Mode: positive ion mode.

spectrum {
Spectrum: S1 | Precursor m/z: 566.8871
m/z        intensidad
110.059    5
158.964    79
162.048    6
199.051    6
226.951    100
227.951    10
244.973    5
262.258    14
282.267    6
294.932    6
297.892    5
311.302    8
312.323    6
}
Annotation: Reads as salt cluster ion (C8O8F12Na5+). RT = 575 s

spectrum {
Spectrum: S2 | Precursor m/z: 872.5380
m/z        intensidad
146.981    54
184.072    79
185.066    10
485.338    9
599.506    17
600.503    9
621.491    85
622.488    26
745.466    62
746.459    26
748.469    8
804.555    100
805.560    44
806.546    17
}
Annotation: Best ion formula, uncertain: C47H80NNaO10P+. Another ion of the same compound would help confirm this. RT = 469 s

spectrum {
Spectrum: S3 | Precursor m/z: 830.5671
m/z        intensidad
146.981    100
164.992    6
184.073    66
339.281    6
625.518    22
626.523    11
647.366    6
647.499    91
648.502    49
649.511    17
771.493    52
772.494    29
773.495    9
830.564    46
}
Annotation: Likely formula C46H82NO8P ([M+Na]+, ion C46H82NNaO8P+). Likely class: Glycerophospholipids. RT = 482 s.
Fragment ions: 146.981 = C2H5NaO4P+; 164.992 = C2H7NaO5P+; 647.366 = C34H57NaO8P+; 771.493 = C43H73NaO8P+; 830.564 = C46H82NNaO8P+ precursor

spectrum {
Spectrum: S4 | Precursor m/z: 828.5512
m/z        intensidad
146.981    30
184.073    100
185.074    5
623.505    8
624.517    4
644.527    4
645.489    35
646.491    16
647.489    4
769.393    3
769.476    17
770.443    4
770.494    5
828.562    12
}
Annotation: Best ion formula, uncertain: C46H80NNaO8P+. Likely class: Glycerophospholipids. RT = 454 s.
Fragment ions: 146.981 = C2H5NaO4P+; 769.476 = C43H71NaO8P+

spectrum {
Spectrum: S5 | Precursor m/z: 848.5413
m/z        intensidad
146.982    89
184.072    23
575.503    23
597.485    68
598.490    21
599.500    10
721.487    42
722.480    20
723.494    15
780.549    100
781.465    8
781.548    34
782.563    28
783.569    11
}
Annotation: Best ion formula, uncertain: C45H80NNaO10P+. Another ion of the same compound would help confirm this. RT = 522 s

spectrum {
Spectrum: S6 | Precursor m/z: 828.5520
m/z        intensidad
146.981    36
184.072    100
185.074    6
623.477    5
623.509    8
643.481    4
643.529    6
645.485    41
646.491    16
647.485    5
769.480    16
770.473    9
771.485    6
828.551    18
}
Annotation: Best ion formula, uncertain: C46H80NNaO8P+. Likely class: Glycerophospholipids. RT = 452 s.
Fragment ions: 146.981 = C2H5NaO4P+; 623.509 = C36H73NaO4P+; 769.480 = C43H71NaO8P+; 770.473 = C42H70NNaO8P+; 771.485 = C43H73NaO8P+; 828.551 = C46H80NNaO8P+ precursor

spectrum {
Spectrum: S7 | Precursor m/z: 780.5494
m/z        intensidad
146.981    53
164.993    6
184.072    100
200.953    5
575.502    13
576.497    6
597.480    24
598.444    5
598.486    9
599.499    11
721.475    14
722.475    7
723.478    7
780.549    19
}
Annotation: Best ion formula, uncertain: C42H80NNaO8P+. Likely class: Glycerophospholipids. RT = 551 s.
Fragment ions: 146.981 = C2H5NaO4P+; 721.475 = C39H71NaO8P+; 722.475 = C38H70NNaO8P+; 780.549 = C42H80NNaO8P+ precursor

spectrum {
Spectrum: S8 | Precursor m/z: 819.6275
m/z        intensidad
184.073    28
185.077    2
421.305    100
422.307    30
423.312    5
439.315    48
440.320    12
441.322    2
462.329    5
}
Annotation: Best ion formula, uncertain: C54H84NaO4+. RT = 433 s.
Fragment ions: 421.305 = C27H42NaO2+

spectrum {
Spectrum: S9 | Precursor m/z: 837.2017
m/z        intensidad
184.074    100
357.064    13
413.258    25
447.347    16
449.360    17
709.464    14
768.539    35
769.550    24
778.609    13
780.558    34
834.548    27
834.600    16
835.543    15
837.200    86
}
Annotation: Reads as siloxane background ion. A better scan would help confirm this. RT = 532 s

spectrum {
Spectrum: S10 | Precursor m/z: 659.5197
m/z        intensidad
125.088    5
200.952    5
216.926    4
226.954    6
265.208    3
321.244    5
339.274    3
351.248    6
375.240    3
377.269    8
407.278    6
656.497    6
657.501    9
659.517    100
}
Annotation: The ion is C39H72NaO6+. A better scan would help confirm this. RT = 554 s

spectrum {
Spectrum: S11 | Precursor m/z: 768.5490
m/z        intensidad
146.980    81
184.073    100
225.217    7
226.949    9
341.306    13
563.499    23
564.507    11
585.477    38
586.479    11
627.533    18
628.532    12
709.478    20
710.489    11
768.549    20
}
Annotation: Best ion formula, uncertain: C43H79NO8P+. RT = 529 s.
Fragment ions: 563.499 = C36H67O4+; 564.507 = C32H71NO4P+; 627.533 = C41H71O4+; 709.478 = C40H70O8P+; 768.549 = C43H79NO8P+ precursor

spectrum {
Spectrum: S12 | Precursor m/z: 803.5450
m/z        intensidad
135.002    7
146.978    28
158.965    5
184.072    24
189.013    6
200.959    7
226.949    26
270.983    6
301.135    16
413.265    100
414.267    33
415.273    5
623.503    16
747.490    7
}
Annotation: Best ion formula, uncertain: C48H76NaO8+. RT = 574 s

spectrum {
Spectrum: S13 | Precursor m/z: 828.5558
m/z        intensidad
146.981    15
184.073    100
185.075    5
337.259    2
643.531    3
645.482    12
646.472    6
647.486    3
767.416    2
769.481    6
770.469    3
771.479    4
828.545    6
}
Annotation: Best ion formula, uncertain: C46H80NNaO8P+. Likely class: Glycerophospholipids. RT = 440 s.
Fragment ions: 146.981 = C2H5NaO4P+; 769.481 = C43H71NaO8P+; 828.545 = C46H80NNaO8P+ precursor

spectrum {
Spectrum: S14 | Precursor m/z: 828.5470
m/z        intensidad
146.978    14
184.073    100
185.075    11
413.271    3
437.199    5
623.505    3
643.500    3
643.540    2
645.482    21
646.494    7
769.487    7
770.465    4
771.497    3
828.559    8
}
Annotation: Likely the lipid PC 40:9 (C48H78NO8P, [M+H]+). RT = 441 s

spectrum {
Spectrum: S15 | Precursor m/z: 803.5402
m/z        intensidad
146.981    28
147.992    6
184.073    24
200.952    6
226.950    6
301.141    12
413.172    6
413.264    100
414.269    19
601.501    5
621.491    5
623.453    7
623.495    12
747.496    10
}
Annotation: Best ion formula, uncertain: C48H76NaO8+. RT = 568 s.
Fragment ions: 621.491 = C41H65O4+; 623.495 = C39H68NaO4+

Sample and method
Source given for the study: animalia
Instrument: maXis
Preparation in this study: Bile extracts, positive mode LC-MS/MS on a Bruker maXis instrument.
Method: positive mode LC-MS/MS, maXis
Material: bile
Data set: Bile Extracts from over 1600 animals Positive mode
